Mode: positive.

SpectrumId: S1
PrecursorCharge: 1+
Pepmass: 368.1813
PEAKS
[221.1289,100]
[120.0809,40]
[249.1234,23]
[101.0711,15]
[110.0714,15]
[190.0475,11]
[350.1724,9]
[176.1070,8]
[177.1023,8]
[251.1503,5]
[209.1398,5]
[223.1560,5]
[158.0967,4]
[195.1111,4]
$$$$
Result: Tentatively Thr-Phe-Thr, CC(O)C(N)C(=O)NC(Cc1ccccc1)C(=O)NC(C(=O)O)C(C)O or a related isomer (C17H25N3O6, [M+H]+). Likely class: Polypeptides. Estimated probability 0.62. RT 61 s.
Possible structures for C17H25N3O6 [M+H]+ (probability): Thr-Phe-Thr, CC(O)C(N)C(=O)NC(Cc1ccccc1)C(=O)NC(C(=O)O)C(C)O 0.62; other 0.38
Peak formulas, by exact mass: 101.0711 C4H9N2O+; 110.0714 C5H8N3+; 120.0809 C8H10N+; 158.0967 C11H12N+; 176.1070 C11H14NO+; 177.1023 C10H13N2O+; 221.1289 C12H17N2O2+; 249.1234 C13H17N2O3+; 251.1503 C11H23O6+; 350.1724 C17H24N3O5+

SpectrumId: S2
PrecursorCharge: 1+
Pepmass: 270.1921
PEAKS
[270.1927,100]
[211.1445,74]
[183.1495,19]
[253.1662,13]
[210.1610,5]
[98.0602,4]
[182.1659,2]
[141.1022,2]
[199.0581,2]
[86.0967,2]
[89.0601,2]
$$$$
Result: Tentatively cyclo(L-Leu-Arg), CC(C)CC1NC(=O)C(CCCNC(=N)N)NC1=O or a related isomer (C12H23N5O2, [M+H]+). Likely class: Carboxylic acids and derivatives. Estimated probability 0.51. RT 63 s.
Possible structures for C12H23N5O2 [M+H]+ (probability): cyclo(L-Leu-Arg), CC(C)CC1NC(=O)C(CCCNC(=N)N)NC1=O 0.36; CCC(C)C1NC(=O)C(CCCNC(=N)N)NC1=O (in silico) 0.08; other 0.56
Peak formulas, by exact mass: 98.0602 C5H8NO+; 183.1495 C10H19N2O+; 210.1610 C11H20N3O+; 211.1445 C11H19N2O2+; 253.1662 C12H21N4O2+; 270.1927 C12H24N5O2+ precursor

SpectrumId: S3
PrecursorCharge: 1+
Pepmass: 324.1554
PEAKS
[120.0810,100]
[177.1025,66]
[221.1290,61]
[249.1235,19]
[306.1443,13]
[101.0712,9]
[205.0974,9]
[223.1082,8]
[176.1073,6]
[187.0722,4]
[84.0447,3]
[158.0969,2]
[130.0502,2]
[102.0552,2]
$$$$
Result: Tentatively Gly-Phe-Thr, CC(O)C(NC(=O)C(Cc1ccccc1)NC(=O)CN)C(=O)O or a related isomer (C15H21N3O5, [M+H]+). Estimated probability 0.57. RT 63 s.
Possible structures for C15H21N3O5 [M+H]+ (probability): Gly-Phe-Thr, CC(O)C(NC(=O)C(Cc1ccccc1)NC(=O)CN)C(=O)O 0.57; Phe-Gly-Thr, CC(O)C(NC(=O)CNC(=O)C(N)Cc1ccccc1)C(=O)O 0.05; other 0.38
Peak formulas, by exact mass: 101.0712 C4H9N2O+; 120.0810 C8H10N+; 176.1073 C11H14NO+; 177.1025 C10H13N2O+; 205.0974 C11H13N2O2+; 221.1290 C12H17N2O2+; 223.1082 C11H15N2O3+; 249.1235 C13H17N2O3+; 306.1443 C15H20N3O4+

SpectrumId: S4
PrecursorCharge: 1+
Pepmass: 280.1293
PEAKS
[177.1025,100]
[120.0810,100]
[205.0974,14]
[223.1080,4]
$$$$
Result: Tentatively Gly-Phe-Gly, NCC(=O)NC(Cc1ccccc1)C(=O)NCC(=O)O or a related isomer (C13H17N3O4, [M+H]+). Likely class: Carboxylic acids and derivatives. Estimated probability 0.68. RT 64 s.
Possible structures for C13H17N3O4 [M+H]+ (probability): Gly-Phe-Gly, NCC(=O)NC(Cc1ccccc1)C(=O)NCC(=O)O 0.68; Phe-Gly-Gly, NC(Cc1ccccc1)C(=O)NCC(=O)NCC(=O)O 0.03; other 0.29
Peak formulas, by exact mass: 120.0810 C8H10N+; 177.1025 C10H13N2O+; 205.0974 C11H13N2O2+

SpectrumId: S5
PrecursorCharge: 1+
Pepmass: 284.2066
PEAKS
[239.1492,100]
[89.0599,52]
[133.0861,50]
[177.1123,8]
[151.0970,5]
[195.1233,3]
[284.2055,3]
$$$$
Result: Tentatively 3,6,9,12,15-Pentaoxaheptadecan-1-ol, CCOCCOCCOCCOCCOCCO (C12H26O6, [M+NH4]+). Likely class: Organooxygen compounds. Estimated probability 0.55. RT 67 s.
Possible structures for C12H26O6 [M+NH4]+ (probability): 3,6,9,12,15-Pentaoxaheptadecan-1-ol, CCOCCOCCOCCOCCOCCO 0.55; other 0.45
Peak formulas, by exact mass: 89.0599 C4H9O2+; 133.0861 C6H13O3+; 151.0970 C6H15O4+; 239.1492 C10H23O6+; 284.2055 C12H30NO6+ precursor

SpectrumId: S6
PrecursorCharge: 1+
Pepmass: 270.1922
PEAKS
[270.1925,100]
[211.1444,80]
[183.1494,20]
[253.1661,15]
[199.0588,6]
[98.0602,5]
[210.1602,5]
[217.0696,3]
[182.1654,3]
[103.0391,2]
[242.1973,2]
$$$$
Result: Tentatively cyclo(L-Leu-Arg), CC(C)CC1NC(=O)C(CCCNC(=N)N)NC1=O or a related isomer (C12H23N5O2, [M+H]+). Likely class: Carboxylic acids and derivatives. Estimated probability 0.51. RT 68 s.
Possible structures for C12H23N5O2 [M+H]+ (probability): cyclo(L-Leu-Arg), CC(C)CC1NC(=O)C(CCCNC(=N)N)NC1=O 0.36; CCC(C)C1NC(=O)C(CCCNC(=N)N)NC1=O (in silico) 0.08; other 0.56
Peak formulas, by exact mass: 98.0602 C5H8NO+; 183.1494 C10H19N2O+; 210.1602 C11H20N3O+; 211.1444 C11H19N2O2+; 253.1661 C12H21N4O2+; 270.1925 C12H24N5O2+ precursor

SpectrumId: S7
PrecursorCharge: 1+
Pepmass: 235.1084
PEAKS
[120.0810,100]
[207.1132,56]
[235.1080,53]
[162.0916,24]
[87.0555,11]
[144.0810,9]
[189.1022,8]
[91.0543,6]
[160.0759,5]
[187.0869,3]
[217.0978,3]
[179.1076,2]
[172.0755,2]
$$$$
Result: Tentatively CYCLO(-PHE-SER), O=C1NC(Cc2ccccc2)C(=O)NC1CO or a related isomer (C12H14N2O3, [M+H]+). Likely class: Carboxylic acids and derivatives. Estimated probability 0.62. RT 70 s.
Possible structures (probability): CYCLO(-PHE-SER), O=C1NC(Cc2ccccc2)C(=O)NC1CO as [M+H]+ 0.62; Ser-phe, NC(CO)C(=O)NC(Cc1ccccc1)C(=O)O as [M+H-H2O]+ 0.06; other 0.32
Peak formulas, by exact mass: 87.0555 C3H7N2O+; 91.0543 C7H7+; 120.0810 C8H10N+; 144.0810 C10H10N+; 160.0759 C10H10NO+; 162.0916 C10H12NO+; 189.1022 C11H13N2O+; 207.1132 C11H15N2O2+; 235.1080 C12H15N2O3+ precursor

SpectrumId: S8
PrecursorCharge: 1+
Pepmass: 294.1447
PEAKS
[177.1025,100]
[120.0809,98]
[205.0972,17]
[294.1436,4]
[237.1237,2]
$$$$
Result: Tentatively Gly-Phe-Ala, CC(NC(=O)C(Cc1ccccc1)NC(=O)CN)C(=O)O or a related isomer (C14H19N3O4, [M+H]+). Estimated probability 0.51. RT 72 s.
Possible structures for C14H19N3O4 [M+H]+ (probability): Gly-Phe-Ala, CC(NC(=O)C(Cc1ccccc1)NC(=O)CN)C(=O)O 0.51; other 0.49
Peak formulas, by exact mass: 120.0809 C8H10N+; 177.1025 C10H13N2O+; 205.0972 C11H13N2O2+; 294.1436 C14H20N3O4+ precursor

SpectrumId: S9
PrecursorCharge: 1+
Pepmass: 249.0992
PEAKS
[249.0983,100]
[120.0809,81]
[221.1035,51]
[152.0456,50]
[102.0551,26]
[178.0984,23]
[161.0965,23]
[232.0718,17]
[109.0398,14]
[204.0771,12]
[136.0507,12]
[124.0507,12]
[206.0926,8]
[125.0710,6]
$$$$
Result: Ion formula probably C11H13N4O3+. Estimated probability 0.64. RT 73 s.
Peak formulas, by exact mass: 102.0551 C4H8NO2+; 109.0398 C5H5N2O+; 120.0809 C8H10N+; 124.0507 C5H6N3O+; 125.0710 C6H9N2O+; 136.0507 C6H6N3O+; 152.0456 C6H6N3O2+; 178.0984 C9H12N3O+; 204.0771 C10H10N3O2+; 206.0926 C10H12N3O2+; 221.1035 C10H13N4O2+; 232.0718 C11H10N3O3+; 249.0983 C11H13N4O3+ precursor

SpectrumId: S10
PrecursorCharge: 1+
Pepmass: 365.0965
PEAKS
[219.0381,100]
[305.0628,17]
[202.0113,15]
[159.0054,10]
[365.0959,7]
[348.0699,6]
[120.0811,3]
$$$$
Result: Ion C14H18N2NaO8+, likely [M+Na]+ of C14H18N2O8; structure open. Another ion of the same compound would help confirm this. Estimated probability 0.88. RT 73 s.
Peak formulas, by exact mass: 159.0054 C7H4NaO3+; 202.0113 C8H5NNaO4+; 219.0381 C8H8N2NaO4+; 305.0628 C13H14NaO7+; 348.0699 C14H15NNaO8+; 365.0959 C14H18N2NaO8+ precursor

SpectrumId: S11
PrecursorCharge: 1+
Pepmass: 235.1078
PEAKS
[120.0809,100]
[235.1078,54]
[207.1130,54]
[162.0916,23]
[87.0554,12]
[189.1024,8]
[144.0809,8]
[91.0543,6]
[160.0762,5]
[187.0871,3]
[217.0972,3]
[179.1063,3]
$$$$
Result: Tentatively CYCLO(-PHE-SER), O=C1NC(Cc2ccccc2)C(=O)NC1CO or a related isomer (C12H14N2O3, [M+H]+). Likely class: Carboxylic acids and derivatives. Estimated probability 0.62. RT 76 s.
Possible structures (probability): CYCLO(-PHE-SER), O=C1NC(Cc2ccccc2)C(=O)NC1CO as [M+H]+ 0.62; Ser-phe, NC(CO)C(=O)NC(Cc1ccccc1)C(=O)O as [M+H-H2O]+ 0.06; other 0.32
Peak formulas, by exact mass: 87.0554 C3H7N2O+; 91.0543 C7H7+; 120.0809 C8H10N+; 144.0809 C10H10N+; 160.0762 C10H10NO+; 162.0916 C10H12NO+; 189.1024 C11H13N2O+; 207.1130 C11H15N2O2+; 235.1078 C12H15N2O3+ precursor

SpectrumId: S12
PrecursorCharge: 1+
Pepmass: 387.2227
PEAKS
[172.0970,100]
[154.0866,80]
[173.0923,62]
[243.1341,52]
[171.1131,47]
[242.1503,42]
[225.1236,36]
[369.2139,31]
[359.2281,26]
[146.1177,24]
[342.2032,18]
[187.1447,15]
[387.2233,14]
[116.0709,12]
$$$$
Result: Ion C17H31N4O6+, likely [M+H]+ of C17H30N4O6; structure open. Estimated probability 0.85. RT 79 s.
Peak formulas, by exact mass: 116.0709 C5H10NO2+; 146.1177 C7H16NO2+; 154.0866 C8H12NO2+; 171.1131 C8H15N2O2+; 172.0970 C8H14NO3+; 173.0923 C7H13N2O3+; 187.1447 C9H19N2O2+; 225.1236 C11H17N2O3+; 242.1503 C11H20N3O3+; 243.1341 C11H19N2O4+; 342.2032 C16H28N3O5+; 359.2281 C16H31N4O5+; 369.2139 C17H29N4O5+; 387.2233 C17H31N4O6+ precursor

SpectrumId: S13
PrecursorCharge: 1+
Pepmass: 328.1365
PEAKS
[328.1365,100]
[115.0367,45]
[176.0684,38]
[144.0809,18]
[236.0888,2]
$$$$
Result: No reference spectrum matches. Candidate ion formulas, none certain: C13H23NNaO7+ 0.27. By mass alone: 144.0809 C10H10N+. RT 82 s.

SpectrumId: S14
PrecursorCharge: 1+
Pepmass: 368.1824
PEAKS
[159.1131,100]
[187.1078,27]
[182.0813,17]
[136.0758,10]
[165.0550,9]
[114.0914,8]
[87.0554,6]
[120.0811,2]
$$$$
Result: Tentatively Ser-Val-Tyr, CC(C)C(NC(=O)C(N)CO)C(=O)NC(Cc1ccc(O)cc1)C(=O)O or a related isomer (C17H25N3O6, [M+H]+). Estimated probability 0.52. RT 83 s.
Possible structures for C17H25N3O6 [M+H]+ (probability): Ser-Val-Tyr, CC(C)C(NC(=O)C(N)CO)C(=O)NC(Cc1ccc(O)cc1)C(=O)O 0.32; Val-Ser-Tyr, CC(C)C(N)C(=O)NC(CO)C(=O)NC(Cc1ccc(O)cc1)C(=O)O 0.09; other 0.59
Peak formulas, by exact mass: 87.0554 C3H7N2O+; 114.0914 C6H12NO+; 136.0758 C8H10NO+; 159.1131 C7H15N2O2+; 165.0550 C9H9O3+; 182.0813 C9H12NO3+; 187.1078 C8H15N2O3+

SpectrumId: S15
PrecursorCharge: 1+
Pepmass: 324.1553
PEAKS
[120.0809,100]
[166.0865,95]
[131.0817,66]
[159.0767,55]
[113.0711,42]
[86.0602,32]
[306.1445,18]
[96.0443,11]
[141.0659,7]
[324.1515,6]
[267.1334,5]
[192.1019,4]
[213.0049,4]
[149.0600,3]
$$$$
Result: Tentatively Gly-Thr-Phe, CC(O)C(NC(=O)CN)C(=O)NC(Cc1ccccc1)C(=O)O or a related isomer (C15H21N3O5, [M+H]+). Estimated probability 0.59. RT 83 s.
Possible structures for C15H21N3O5 [M+H]+ (probability): Gly-Thr-Phe, CC(O)C(NC(=O)CN)C(=O)NC(Cc1ccccc1)C(=O)O 0.59; Thr-Gly-Phe, CC(O)C(N)C(=O)NCC(=O)NC(Cc1ccccc1)C(=O)O 0.05; other 0.36
Peak formulas, by exact mass: 86.0602 C4H8NO+; 96.0443 C5H6NO+; 113.0711 C5H9N2O+; 120.0809 C8H10N+; 131.0817 C5H11N2O2+; 141.0659 C6H9N2O2+; 159.0767 C6H11N2O3+; 166.0865 C9H12NO2+; 267.1334 C13H19N2O4+; 306.1445 C15H20N3O4+

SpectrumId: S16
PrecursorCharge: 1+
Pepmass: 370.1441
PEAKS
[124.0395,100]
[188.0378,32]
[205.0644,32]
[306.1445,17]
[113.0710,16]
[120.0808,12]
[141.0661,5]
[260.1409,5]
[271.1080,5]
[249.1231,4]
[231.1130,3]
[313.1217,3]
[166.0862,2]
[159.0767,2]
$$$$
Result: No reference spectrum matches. Candidate ion formulas, none certain: C16H24N3O5S+ 0.15. By mass alone: 141.0661 C6H9N2O2+, 124.0395 C6H6NO2+, 120.0808 C8H10N+, 113.0710 C5H9N2O+. RT 85 s.

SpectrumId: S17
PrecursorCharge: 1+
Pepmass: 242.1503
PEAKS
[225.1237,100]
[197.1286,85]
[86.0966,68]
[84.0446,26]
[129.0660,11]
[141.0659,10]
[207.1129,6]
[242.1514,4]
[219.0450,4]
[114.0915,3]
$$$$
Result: Tentatively CC(C)CC1NC(=O)C(CCC(N)=O)NC1=O or a related isomer (C11H19N3O3, [M+H]+). Likely class: Carboxylic acids and derivatives. Estimated probability 0.64. RT 86 s.
Possible structures for C11H19N3O3 [M+H]+ (probability): CC(C)CC1NC(=O)C(CCC(N)=O)NC1=O 0.64; 3-(5-butan-2-yl-3,6-dioxopiperazin-2-yl)propanamide, CCC(C)C1NC(=O)C(CCC(N)=O)NC1=O (in silico) 0.03; other 0.33
Peak formulas, by exact mass: 84.0446 C4H6NO+; 86.0966 C5H12N+; 129.0660 C5H9N2O2+; 141.0659 C6H9N2O2+; 197.1286 C10H17N2O2+; 207.1129 C11H15N2O2+; 225.1237 C11H17N2O3+; 242.1514 C11H20N3O3+ precursor

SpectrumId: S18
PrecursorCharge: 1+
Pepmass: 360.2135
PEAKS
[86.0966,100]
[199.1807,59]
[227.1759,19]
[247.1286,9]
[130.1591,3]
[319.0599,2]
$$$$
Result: Ion C16H30N3O6+, likely [M+H]+ of C16H29N3O6; structure open. Estimated probability 0.99. RT 89 s.
Possible structures for C16H29N3O6 [M+H]+ (probability): Ile-Ile-Asp, CCC(C)C(N)C(=O)NC(C(=O)NC(CC(=O)O)C(=O)O)C(C)CC 0.11; Ile-Leu-Asp, CCC(C)C(N)C(=O)NC(CC(C)C)C(=O)NC(CC(=O)O)C(=O)O 0.09; Leu-Ile-Asp, CCC(C)C(NC(=O)C(N)CC(C)C)C(=O)NC(CC(=O)O)C(=O)O 0.08; Leu-Leu-Asp, CC(C)CC(N)C(=O)NC(CC(C)C)C(=O)NC(CC(=O)O)C(=O)O 0.06; other 0.66
Peak formulas, by exact mass: 86.0966 C5H12N+; 199.1807 C11H23N2O+; 227.1759 C12H23N2O2+; 247.1286 C10H19N2O5+

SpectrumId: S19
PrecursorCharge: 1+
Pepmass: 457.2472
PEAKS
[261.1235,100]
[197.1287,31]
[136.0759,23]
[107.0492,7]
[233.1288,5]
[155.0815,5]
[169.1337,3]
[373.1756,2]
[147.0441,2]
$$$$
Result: Tentatively Mabetailiamide, CC(C)C1NC(=O)C2CCCN2C(=O)C(Cc2ccc(O)cc2)NC(=O)C2CCCN2C1=O or a related isomer (C24H32N4O5, [M+H]+). Likely class: Carboxylic acids and derivatives. Estimated probability 0.59. RT 95 s.
Possible structures for C24H32N4O5 [M+H]+ (probability): Mabetailiamide, CC(C)C1NC(=O)C2CCCN2C(=O)C(Cc2ccc(O)cc2)NC(=O)C2CCCN2C1=O 0.59; other 0.41
Peak formulas, by exact mass: 107.0492 C7H7O+; 136.0759 C8H10NO+; 155.0815 C7H11N2O2+; 197.1287 C10H17N2O2+; 233.1288 C13H17N2O2+; 261.1235 C14H17N2O3+

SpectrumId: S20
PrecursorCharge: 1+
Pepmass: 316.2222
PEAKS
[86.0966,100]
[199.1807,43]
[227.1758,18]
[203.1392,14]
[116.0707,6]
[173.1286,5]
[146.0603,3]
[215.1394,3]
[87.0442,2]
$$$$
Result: Ion C15H30N3O4+, likely [M+H]+ of C15H29N3O4; structure open. This scan alone may not settle the call. Estimated probability 0.77. RT 95 s.
Peak formulas, by exact mass: 86.0966 C5H12N+; 116.0707 C5H10NO2+; 173.1286 C8H17N2O2+; 199.1807 C11H23N2O+; 203.1392 C9H19N2O3+; 227.1758 C12H23N2O2+

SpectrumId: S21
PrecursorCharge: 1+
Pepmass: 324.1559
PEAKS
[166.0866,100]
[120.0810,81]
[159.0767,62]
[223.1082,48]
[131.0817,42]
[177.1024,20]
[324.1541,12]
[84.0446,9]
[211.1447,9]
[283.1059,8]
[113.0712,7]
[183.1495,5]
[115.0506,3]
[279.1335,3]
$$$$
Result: Likely Thr-Gly-Phe, CC(O)C(N)C(=O)NCC(=O)NC(Cc1ccccc1)C(=O)O or a close isomer (C15H21N3O5, [M+H]+). Likely class: Polypeptides. Estimated probability 0.72. RT 96 s.
Possible structures for C15H21N3O5 [M+H]+ (probability): Thr-Gly-Phe, CC(O)C(N)C(=O)NCC(=O)NC(Cc1ccccc1)C(=O)O 0.72; other 0.28
Peak formulas, by exact mass: 84.0446 C4H6NO+; 113.0712 C5H9N2O+; 120.0810 C8H10N+; 131.0817 C5H11N2O2+; 159.0767 C6H11N2O3+; 166.0866 C9H12NO2+; 177.1024 C10H13N2O+; 183.1495 C10H19N2O+; 211.1447 C11H19N2O2+; 223.1082 C11H15N2O3+; 324.1541 C15H22N3O5+ precursor

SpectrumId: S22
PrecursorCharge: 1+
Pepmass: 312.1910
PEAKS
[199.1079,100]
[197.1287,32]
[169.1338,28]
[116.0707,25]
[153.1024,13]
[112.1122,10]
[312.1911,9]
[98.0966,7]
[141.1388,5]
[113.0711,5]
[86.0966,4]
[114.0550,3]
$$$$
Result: Ion C15H26N3O4+, likely [M+H]+ of C15H25N3O4; structure open. Likely class: Carboxylic acids and derivatives. Estimated probability 0.87. RT 97 s.
Possible structures for C15H25N3O4 [M+H]+ (probability): CC(C)CC1NC(C)N(CC(=O)N2CCCC2C(=O)O)C1=O (in silico) 0.14; CC=C(NC(=O)C(N)CC(C)C)C(=O)N1CCCC1C(=O)O (in silico) 0.03; other 0.83
Peak formulas, by exact mass: 86.0966 C5H12N+; 98.0966 C6H12N+; 112.1122 C7H14N+; 113.0711 C5H9N2O+; 116.0707 C5H10NO2+; 141.1388 C8H17N2+; 153.1024 C8H13N2O+; 169.1338 C9H17N2O+; 197.1287 C10H17N2O2+; 199.1079 C9H15N2O3+; 312.1911 C15H26N3O4+ precursor

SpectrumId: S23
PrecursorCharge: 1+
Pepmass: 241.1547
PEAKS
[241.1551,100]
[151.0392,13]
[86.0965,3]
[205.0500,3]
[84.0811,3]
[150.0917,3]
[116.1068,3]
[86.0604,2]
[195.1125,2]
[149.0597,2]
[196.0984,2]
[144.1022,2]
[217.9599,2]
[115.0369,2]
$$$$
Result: Ion formula probably C12H21N2O3+. Estimated probability 0.79. RT 99 s.
Peak formulas, by exact mass: 84.0811 C5H10N+; 86.0604 C4H8NO+; 86.0965 C5H12N+; 116.1068 C6H14NO+; 144.1022 C7H14NO2+; 149.0597 C9H9O2+; 150.0917 C9H12NO+; 195.1125 C10H15N2O2+; 241.1551 C12H21N2O3+ precursor

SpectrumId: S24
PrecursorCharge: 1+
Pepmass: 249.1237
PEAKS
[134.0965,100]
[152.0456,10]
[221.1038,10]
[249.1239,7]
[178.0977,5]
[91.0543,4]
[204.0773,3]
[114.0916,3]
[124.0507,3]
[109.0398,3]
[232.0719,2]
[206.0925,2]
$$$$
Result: Ion C13H17N2O3+, likely [M+H]+ of C13H16N2O3; structure open. Estimated probability 0.72. RT 100 s.
Peak formulas, by exact mass: 91.0543 C7H7+; 134.0965 C9H12N+; 221.1038 C12H15NO3+•; 249.1239 C13H17N2O3+ precursor

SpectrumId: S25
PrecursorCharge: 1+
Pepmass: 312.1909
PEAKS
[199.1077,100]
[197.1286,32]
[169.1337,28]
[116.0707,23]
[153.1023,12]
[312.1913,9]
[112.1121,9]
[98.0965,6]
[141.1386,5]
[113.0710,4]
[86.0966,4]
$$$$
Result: Ion C15H26N3O4+, likely [M+H]+ of C15H25N3O4; structure open. Likely class: Carboxylic acids and derivatives. Estimated probability 0.87. RT 102 s.
Possible structures for C15H25N3O4 [M+H]+ (probability): CC(C)CC1NC(C)N(CC(=O)N2CCCC2C(=O)O)C1=O (in silico) 0.14; CC=C(NC(=O)C(N)CC(C)C)C(=O)N1CCCC1C(=O)O (in silico) 0.03; other 0.83
Peak formulas, by exact mass: 98.0965 C6H12N+; 112.1121 C7H14N+; 116.0707 C5H10NO2+; 141.1386 C8H17N2+; 153.1023 C8H13N2O+; 169.1337 C9H17N2O+; 197.1286 C10H17N2O2+; 199.1077 C9H15N2O3+; 312.1913 C15H26N3O4+ precursor

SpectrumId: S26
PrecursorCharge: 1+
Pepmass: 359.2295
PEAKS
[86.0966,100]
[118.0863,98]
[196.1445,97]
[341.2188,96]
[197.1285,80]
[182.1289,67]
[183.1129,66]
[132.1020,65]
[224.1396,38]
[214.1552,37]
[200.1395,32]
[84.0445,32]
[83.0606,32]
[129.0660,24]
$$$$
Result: Ion C16H31N4O5+, likely [M+H]+ of C16H30N4O5; structure open. This scan alone may not settle the call. Estimated probability 0.79. RT 107 s.
Peak formulas, by exact mass: 83.0606 C4H7N2+; 84.0445 C4H6NO+; 86.0966 C5H12N+; 118.0863 C5H12NO2+; 129.0660 C5H9N2O2+; 132.1020 C6H14NO2+; 182.1289 C9H16N3O+; 183.1129 C9H15N2O2+; 196.1445 C10H18N3O+; 197.1285 C10H17N2O2+; 200.1395 C9H18N3O2+; 214.1552 C10H20N3O2+; 224.1396 C11H18N3O2+; 341.2188 C16H29N4O4+

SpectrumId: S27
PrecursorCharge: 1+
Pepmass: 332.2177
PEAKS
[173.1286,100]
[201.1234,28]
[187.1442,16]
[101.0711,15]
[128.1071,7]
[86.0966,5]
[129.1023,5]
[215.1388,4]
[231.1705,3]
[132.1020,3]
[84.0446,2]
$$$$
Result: Ion C15H30N3O5+, likely [M+H]+ of C15H29N3O5; structure open. Estimated probability 0.97. RT 109 s.
Possible structures for C15H29N3O5 [M+H]+ (probability): Thr-Val-Leu, CC(C)CC(NC(=O)C(NC(=O)C(N)C(C)O)C(C)C)C(=O)O 0.21; Thr-Val-Ile, CCC(C)C(NC(=O)C(NC(=O)C(N)C(C)O)C(C)C)C(=O)O 0.09; other 0.70
Peak formulas, by exact mass: 86.0966 C5H12N+; 101.0711 C4H9N2O+; 128.1071 C7H14NO+; 129.1023 C6H13N2O+; 173.1286 C8H17N2O2+; 187.1442 C9H19N2O2+; 201.1234 C9H17N2O3+; 215.1388 C10H19N2O3+

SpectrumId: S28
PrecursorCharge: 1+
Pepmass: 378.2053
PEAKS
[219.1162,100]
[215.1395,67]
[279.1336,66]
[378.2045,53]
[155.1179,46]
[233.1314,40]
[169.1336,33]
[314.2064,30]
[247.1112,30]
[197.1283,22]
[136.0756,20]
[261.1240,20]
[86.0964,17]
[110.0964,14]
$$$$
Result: Ion C16H32N3O5S+, likely [M+H]+ of C16H31N3O5S; structure open. Estimated probability 0.72. RT 112 s.
Possible structures for C16H31N3O5S [M+H]+ (probability): CCC(C)C(NC(=O)C(CCS(C)=O)NC(=O)C(N)C(C)C)C(=O)O (in silico) 0.08; CC(C)CC(NC(=O)C(CCS(C)=O)NC(=O)C(N)C(C)C)C(=O)O (in silico) 0.05; other 0.87
Peak formulas, by exact mass: 86.0964 C5H12N+; 110.0964 C7H12N+; 136.0756 C8H10NO+; 155.1179 C8H15N2O+; 169.1336 C9H17N2O+; 197.1283 C10H17N2O2+; 215.1395 C10H19N2O3+; 219.1162 C9H19N2O2S+; 233.1314 C10H21N2O2S+; 247.1112 C10H19N2O3S+; 314.2064 C15H28N3O4+; 378.2045 C16H32N3O5S+ precursor

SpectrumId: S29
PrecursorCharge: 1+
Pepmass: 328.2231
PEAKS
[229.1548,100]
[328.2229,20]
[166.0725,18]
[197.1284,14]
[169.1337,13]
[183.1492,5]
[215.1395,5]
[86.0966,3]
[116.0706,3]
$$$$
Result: Tentatively Diprotin B, CC(C)CC(NC(=O)C1CCCN1C(=O)C(N)C(C)C)C(=O)O or a related isomer (C16H29N3O4, [M+H]+). Likely class: Carboxylic acids and derivatives. Estimated probability 0.52. RT 114 s.
Possible structures for C16H29N3O4 [M+H]+ (probability): Diprotin B, CC(C)CC(NC(=O)C1CCCN1C(=O)C(N)C(C)C)C(=O)O 0.46; CCC(C)C(NC(=O)C1CCCN1C(=O)C(N)C(C)C)C(=O)O 0.31; other 0.23
Peak formulas, by exact mass: 169.1337 C9H17N2O+; 183.1492 C10H19N2O+; 197.1284 C10H17N2O2+; 215.1395 C10H19N2O3+; 229.1548 C11H21N2O3+; 328.2229 C16H30N3O4+ precursor

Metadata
Organism or sample type: Amycolatopsis
Acquired on: Q-Exactive
Study design: Non-targeted MS/MS profiling of extracts from Amycolatopsis cell cultures, with blank runs included.
Preparation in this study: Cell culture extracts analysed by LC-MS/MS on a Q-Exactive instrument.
Method: Q-Exactive LC-MS/MS
Material: cell culture extract
Title: Amycolatopsis Extracts
MassIVE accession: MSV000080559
